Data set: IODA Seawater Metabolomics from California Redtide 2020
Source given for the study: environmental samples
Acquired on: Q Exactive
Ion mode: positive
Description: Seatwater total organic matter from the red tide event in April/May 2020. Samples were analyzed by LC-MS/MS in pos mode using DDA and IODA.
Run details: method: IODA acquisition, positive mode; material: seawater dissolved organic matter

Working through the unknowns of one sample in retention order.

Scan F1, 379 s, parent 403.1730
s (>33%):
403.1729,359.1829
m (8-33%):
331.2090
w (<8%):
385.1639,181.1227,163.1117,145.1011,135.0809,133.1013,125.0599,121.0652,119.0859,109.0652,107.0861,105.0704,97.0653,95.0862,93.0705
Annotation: C20H28NaO7+; most likely C20H28O7 as [M+Na]+. No structure assigned.
Assigned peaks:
- m/z 403.1729 precursor
- m/z 385.1639 C20H26NaO6+ (loss of H2O)
- m/z 359.1829 C19H28NaO5+ (loss of CO2)
- m/z 181.1227 C11H17O2+
- m/z 163.1117 C11H15O+
- m/z 125.0599 C7H9O2+
- m/z 121.0652 C8H9O+
- m/z 119.0859 C9H11+
- m/z 109.0652 C7H9O+
- m/z 107.0861 C8H11+
- m/z 105.0704 C8H9+
- m/z 97.0653 C6H9O+
- m/z 95.0862 C7H11+
- m/z 93.0705 C7H9+

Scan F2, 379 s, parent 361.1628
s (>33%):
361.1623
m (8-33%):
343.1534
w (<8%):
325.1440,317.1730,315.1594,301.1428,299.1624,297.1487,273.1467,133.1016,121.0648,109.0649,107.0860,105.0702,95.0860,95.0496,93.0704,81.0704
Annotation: Neutral losses: H2O to 343.1534, CO2 to 317.1730, CH2O2 to 315.1594, C2H4O2 to 301.1428. Fragments with one fitting formula: 121.0648 C8H9O+, 109.0649 C7H9O+, 107.0860 C8H11+, 105.0702 C8H9+, 95.0860 C7H11+, 95.0496 C6H7O+, 93.0704 C7H9+, 81.0704 C6H9+.

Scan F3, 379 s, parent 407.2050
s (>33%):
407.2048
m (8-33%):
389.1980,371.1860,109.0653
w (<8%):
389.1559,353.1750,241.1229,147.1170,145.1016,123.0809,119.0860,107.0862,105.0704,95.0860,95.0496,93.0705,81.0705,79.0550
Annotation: Neutral losses: 2 H2O to 371.1860, 3 H2O to 353.1750. Ranked ion formulas (unconfirmed): C22H31O7+, score 0.73. If right, neutral C22H30O7, [M+H]+. If C22H31O7+: main product ions: 389.1980 C22H29O6+, 371.1860 C22H27O5+, 353.1750 C22H25O4+, 241.1229 C16H17O2+, 147.1170 C11H15+, 119.0860 C9H11+, 109.0653 C7H9O+, 107.0862 C8H11+, 105.0704 C8H9+, 95.0860 C7H11+, 95.0496 C6H7O+, 93.0705 C7H9+, 81.0705 C6H9+, 79.0550 C6H7+. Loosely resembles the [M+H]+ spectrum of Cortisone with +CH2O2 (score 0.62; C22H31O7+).

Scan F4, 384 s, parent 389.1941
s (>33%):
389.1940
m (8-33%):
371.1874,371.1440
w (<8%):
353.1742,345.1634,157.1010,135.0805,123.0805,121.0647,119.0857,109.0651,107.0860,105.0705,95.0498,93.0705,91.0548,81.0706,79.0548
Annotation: Neutral losses: 2 H2O to 353.1742. Fragments with one fitting formula: 157.1010 C12H13+, 121.0647 C8H9O+, 119.0857 C9H11+, 109.0651 C7H9O+, 107.0860 C8H11+, 105.0705 C8H9+, 95.0498 C6H7O+, 93.0705 C7H9+, 91.0548 C7H7+, 81.0706 C6H9+, 79.0548 C6H7+. Often a marker: 91.0548 (benzyl or tropylium); isomers are possible.

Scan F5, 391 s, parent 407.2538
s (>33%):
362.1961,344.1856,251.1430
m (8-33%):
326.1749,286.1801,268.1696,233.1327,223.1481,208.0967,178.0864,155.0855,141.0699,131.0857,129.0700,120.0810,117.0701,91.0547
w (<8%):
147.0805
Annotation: Neutral losses: C2H7N to 362.1961. Fragments with one fitting formula: 155.0855 C12H11+, 141.0699 C11H9+, 129.0700 C10H9+, 120.0810 C8H10N+, 117.0701 C9H9+, 91.0547 C7H7+. Often a marker: 91.0547 (benzyl or tropylium); isomers are possible. Ranked ion formulas (unconfirmed): C22H35N2O5+, score 0.42.

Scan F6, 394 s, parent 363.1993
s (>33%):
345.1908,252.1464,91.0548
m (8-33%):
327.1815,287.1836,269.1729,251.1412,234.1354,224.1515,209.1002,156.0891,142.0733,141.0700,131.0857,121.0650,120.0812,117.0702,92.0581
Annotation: Tentative composition C20H28NO5+. The selected precursor is its M+1 isotope peak.

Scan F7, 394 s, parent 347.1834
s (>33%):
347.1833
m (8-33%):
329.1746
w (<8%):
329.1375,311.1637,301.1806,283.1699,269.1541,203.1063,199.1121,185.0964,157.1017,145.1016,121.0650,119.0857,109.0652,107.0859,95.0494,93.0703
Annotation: Neutral losses: H2O to 329.1746, 2 H2O to 311.1637. Fragments with one fitting formula: 157.1017 C12H13+, 121.0650 C8H9O+, 119.0857 C9H11+, 109.0652 C7H9O+, 107.0859 C8H11+, 95.0494 C6H7O+, 93.0703 C7H9+.

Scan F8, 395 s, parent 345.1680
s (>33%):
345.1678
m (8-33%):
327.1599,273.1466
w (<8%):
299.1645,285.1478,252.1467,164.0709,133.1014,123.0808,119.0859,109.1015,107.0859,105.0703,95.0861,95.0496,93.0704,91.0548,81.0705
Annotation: Tentative composition C18H26NaO5+.
Assigned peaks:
- m/z 345.1678 precursor
- m/z 273.1466 C15H22NaO3+ (loss of C3H4O2)
- m/z 119.0859 C9H11+
- m/z 109.1015 C8H13+
- m/z 107.0859 C8H11+
- m/z 105.0703 C8H9+
- m/z 95.0861 C7H11+
- m/z 95.0496 C6H7O+
- m/z 93.0704 C7H9+
- m/z 91.0548 C7H7+
- m/z 81.0705 C6H9+

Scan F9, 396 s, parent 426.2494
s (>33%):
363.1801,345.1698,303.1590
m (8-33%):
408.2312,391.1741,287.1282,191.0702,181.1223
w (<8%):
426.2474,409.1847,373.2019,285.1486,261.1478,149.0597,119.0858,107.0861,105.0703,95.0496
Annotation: Fragments with one fitting formula: 119.0858 C9H11+, 107.0861 C8H11+, 105.0703 C8H9+, 95.0496 C6H7O+.

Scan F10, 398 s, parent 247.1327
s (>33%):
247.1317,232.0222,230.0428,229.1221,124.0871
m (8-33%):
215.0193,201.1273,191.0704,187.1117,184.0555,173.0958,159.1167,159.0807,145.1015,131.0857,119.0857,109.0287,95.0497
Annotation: Neutral losses: H2O to 229.1221, CH2O2 to 201.1273, C4H8 to 191.0704, C2H4O2 to 187.1117. Fragments with one fitting formula: 159.1167 C12H15+, 124.0871 C6H10N3+, 119.0857 C9H11+, 109.0287 C6H5O2+, 95.0497 C6H7O+.

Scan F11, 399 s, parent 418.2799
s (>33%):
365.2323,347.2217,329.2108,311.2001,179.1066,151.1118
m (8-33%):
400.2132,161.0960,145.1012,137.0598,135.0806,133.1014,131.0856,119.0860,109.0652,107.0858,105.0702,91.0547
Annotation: Tentative composition C21H40NO7+. Another ion of the same compound would help confirm this.
Assigned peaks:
- m/z 365.2323 C21H33O5+ (loss of 2 H2O + NH3)
- m/z 347.2217 C21H31O4+ (loss of H9NO3)
- m/z 329.2108 C21H29O3+ (loss of H11NO4)
- m/z 179.1066 C11H15O2+
- m/z 161.0960 C11H13O+
- m/z 151.1118 C10H15O+
- m/z 137.0598 C8H9O2+
- m/z 119.0860 C9H11+
- m/z 109.0652 C7H9O+
- m/z 107.0858 C8H11+
- m/z 105.0702 C8H9+
- m/z 91.0547 C7H7+

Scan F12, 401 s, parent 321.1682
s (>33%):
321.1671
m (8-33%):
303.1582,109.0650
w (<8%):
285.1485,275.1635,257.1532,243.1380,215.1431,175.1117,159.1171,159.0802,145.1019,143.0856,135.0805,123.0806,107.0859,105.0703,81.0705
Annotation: Neutral losses: H2O to 303.1582, 2 H2O to 285.1485, CH2O2 to 275.1635, CH2O2 + H2O to 257.1532. Fragments with one fitting formula: 159.1171 C12H15+, 143.0856 C11H11+, 109.0650 C7H9O+, 107.0859 C8H11+, 105.0703 C8H9+, 81.0705 C6H9+.

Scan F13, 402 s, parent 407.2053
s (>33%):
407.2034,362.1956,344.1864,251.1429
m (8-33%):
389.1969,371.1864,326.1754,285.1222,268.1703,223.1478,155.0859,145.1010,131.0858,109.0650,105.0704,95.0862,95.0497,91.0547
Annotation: Neutral losses: H2O to 389.1969. Fragments with one fitting formula: 155.0859 C12H11+, 109.0650 C7H9O+, 105.0704 C8H9+, 95.0862 C7H11+, 95.0497 C6H7O+, 91.0547 C7H7+. Often a marker: 91.0547 (benzyl or tropylium); isomers are possible.

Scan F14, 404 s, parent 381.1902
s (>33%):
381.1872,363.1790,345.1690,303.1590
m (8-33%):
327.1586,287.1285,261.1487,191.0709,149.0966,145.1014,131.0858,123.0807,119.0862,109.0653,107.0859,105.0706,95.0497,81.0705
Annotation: Neutral losses: 2 H2O to 345.1690, 3 H2O to 327.1586. Fragments with one fitting formula: 149.0966 C10H13O+, 119.0862 C9H11+, 109.0653 C7H9O+, 107.0859 C8H11+, 105.0706 C8H9+, 95.0497 C6H7O+, 81.0705 C6H9+.

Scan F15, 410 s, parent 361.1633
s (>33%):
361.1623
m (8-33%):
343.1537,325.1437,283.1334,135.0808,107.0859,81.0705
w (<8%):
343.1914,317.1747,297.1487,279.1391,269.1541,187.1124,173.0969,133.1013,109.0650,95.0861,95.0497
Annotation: Neutral losses: H2O to 343.1537, 2 H2O to 325.1437, CO2 to 317.1747, CH2O2 + H2O to 297.1487. Ranked ion formulas (unconfirmed): C20H25O6+, score 0.88. If right, neutral C20H24O6, [M+H]+. If C20H25O6+: peaks explained: 343.1537 C20H23O5+, 325.1437 C20H21O4+, 317.1747 C19H25O4+, 297.1487 C19H21O3+, 283.1334 C18H19O3+, 279.1391 C19H19O2+, 269.1541 C18H21O2+, 187.1124 C13H15O+, 173.0969 C12H13O+, 109.0650 C7H9O+, 107.0859 C8H11+, 95.0861 C7H11+, 95.0497 C6H7O+, 81.0705 C6H9+.

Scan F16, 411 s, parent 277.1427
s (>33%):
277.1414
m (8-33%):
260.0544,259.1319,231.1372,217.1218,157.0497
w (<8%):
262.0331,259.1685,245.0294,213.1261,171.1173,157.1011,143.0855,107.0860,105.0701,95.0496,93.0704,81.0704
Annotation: Neutral losses: H2O to 259.1319, CH2O2 to 231.1372, C2H4O2 to 217.1218. Fragments with one fitting formula: 171.1173 C13H15+, 157.1011 C12H13+, 157.0497 C7H9O4+, 143.0855 C11H11+, 107.0860 C8H11+, 105.0701 C8H9+, 95.0496 C6H7O+, 93.0704 C7H9+, 81.0704 C6H9+.

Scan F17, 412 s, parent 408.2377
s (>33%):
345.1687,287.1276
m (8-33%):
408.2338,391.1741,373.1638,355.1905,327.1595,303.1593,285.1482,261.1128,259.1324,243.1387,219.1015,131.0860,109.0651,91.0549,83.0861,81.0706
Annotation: Fragments with one fitting formula: 109.0651 C7H9O+, 91.0549 C7H7+, 83.0861 C6H11+, 81.0706 C6H9+.

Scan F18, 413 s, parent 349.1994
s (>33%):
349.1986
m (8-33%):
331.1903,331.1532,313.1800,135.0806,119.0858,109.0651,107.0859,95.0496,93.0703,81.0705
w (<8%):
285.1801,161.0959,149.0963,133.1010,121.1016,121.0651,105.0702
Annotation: Neutral losses: H2O to 331.1903, 2 H2O to 313.1800. Fragments with one fitting formula: 149.0963 C10H13O+, 121.0651 C8H9O+, 119.0858 C9H11+, 109.0651 C7H9O+, 107.0859 C8H11+, 105.0702 C8H9+, 95.0496 C6H7O+, 93.0703 C7H9+, 81.0705 C6H9+.

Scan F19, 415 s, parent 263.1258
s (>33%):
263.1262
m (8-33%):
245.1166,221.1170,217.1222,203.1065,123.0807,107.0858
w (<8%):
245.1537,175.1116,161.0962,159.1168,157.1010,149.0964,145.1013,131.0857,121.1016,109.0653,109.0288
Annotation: Tentative composition C13H20NaO4+. This spectrum alone may not be enough to confirm it.
Assigned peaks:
- m/z 263.1262 precursor
- m/z 221.1170 C13H17O3+ (loss of H3NaO)
- m/z 203.1065 C13H15O2+ (loss of H5NaO2)
- m/z 175.1116 C12H15O+ (loss of CH5NaO3)
- m/z 161.0962 C11H13O+
- m/z 159.1168 C12H15+
- m/z 157.1010 C12H13+
- m/z 149.0964 C10H13O+
- m/z 109.0653 C7H9O+
- m/z 109.0288 C6H5O2+
- m/z 107.0858 C8H11+

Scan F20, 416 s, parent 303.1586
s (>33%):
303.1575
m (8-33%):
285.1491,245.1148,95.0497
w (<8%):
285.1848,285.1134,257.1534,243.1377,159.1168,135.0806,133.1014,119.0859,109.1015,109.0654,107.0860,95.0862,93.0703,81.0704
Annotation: Neutral losses: H2O to 285.1491, CH2O2 to 257.1534, C2H4O2 to 243.1377. Fragments with one fitting formula: 159.1168 C12H15+, 119.0859 C9H11+, 109.1015 C8H13+, 109.0654 C7H9O+, 107.0860 C8H11+, 95.0862 C7H11+, 95.0497 C6H7O+, 93.0703 C7H9+, 81.0704 C6H9+.

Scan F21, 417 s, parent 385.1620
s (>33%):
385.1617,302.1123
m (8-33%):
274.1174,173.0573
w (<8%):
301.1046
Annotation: Tentative composition C20H26NaO6+.
Assigned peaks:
- m/z 385.1617 precursor
- m/z 302.1123 C15H19NaO5+•
- m/z 274.1174 C14H19NaO4+•
- m/z 173.0573 C9H10NaO2+

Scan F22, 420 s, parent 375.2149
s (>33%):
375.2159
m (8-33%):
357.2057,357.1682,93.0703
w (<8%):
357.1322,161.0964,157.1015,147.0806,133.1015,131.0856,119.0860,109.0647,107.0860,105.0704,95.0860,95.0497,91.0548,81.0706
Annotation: Tentative composition C22H31O5+. A better scan would help confirm this.
Assigned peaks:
- m/z 375.2159 precursor
- m/z 357.2057 C22H29O4+ (loss of H2O)
- m/z 161.0964 C11H13O+
- m/z 157.1015 C12H13+
- m/z 147.0806 C10H11O+
- m/z 119.0860 C9H11+
- m/z 109.0647 C7H9O+
- m/z 107.0860 C8H11+
- m/z 105.0704 C8H9+
- m/z 95.0860 C7H11+
- m/z 95.0497 C6H7O+
- m/z 93.0703 C7H9+
- m/z 91.0548 C7H7+
- m/z 81.0706 C6H9+

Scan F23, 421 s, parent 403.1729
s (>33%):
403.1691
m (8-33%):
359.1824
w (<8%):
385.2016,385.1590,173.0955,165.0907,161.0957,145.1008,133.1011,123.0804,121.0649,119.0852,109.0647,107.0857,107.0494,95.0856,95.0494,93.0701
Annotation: Fragments with one fitting formula: 121.0649 C8H9O+, 109.0647 C7H9O+, 107.0857 C8H11+, 107.0494 C7H7O+, 95.0856 C7H11+, 95.0494 C6H7O+, 93.0701 C7H9+.

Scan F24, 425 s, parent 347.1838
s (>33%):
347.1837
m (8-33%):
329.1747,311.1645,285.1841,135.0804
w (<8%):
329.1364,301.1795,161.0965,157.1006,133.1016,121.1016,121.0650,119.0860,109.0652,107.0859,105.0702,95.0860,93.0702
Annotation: Neutral losses: H2O to 329.1747, 2 H2O to 311.1645, CH2O2 to 301.1795. Fragments with one fitting formula: 121.0650 C8H9O+, 119.0860 C9H11+, 109.0652 C7H9O+, 107.0859 C8H11+, 105.0702 C8H9+, 95.0860 C7H11+, 93.0702 C7H9+.

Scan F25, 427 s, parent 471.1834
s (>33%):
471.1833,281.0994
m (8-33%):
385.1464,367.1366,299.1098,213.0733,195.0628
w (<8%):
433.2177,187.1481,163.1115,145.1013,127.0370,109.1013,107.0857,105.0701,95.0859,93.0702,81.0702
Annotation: Likely CC(O)CC(=O)OC(C)CC(=O)OC(C)CC(=O)OC(C)CC(=O)OC(C)CC(=O)O (C20H32O11, [M+Na]+).
Assigned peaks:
- m/z 471.1833 precursor
- m/z 385.1464 C16H26NaO9+ (loss of C4H6O2)
- m/z 367.1366 C16H24NaO8+
- m/z 299.1098 C12H20NaO7+
- m/z 281.0994 C12H18NaO6+
- m/z 213.0733 C8H14NaO5+
- m/z 195.0628 C8H12NaO4+
- m/z 105.0701 C8H9+
Chance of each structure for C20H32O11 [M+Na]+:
- CC(O)CC(=O)OC(C)CC(=O)OC(C)CC(=O)OC(C)CC(=O)OC(C)CC(=O)O 77%
- none of these 23%
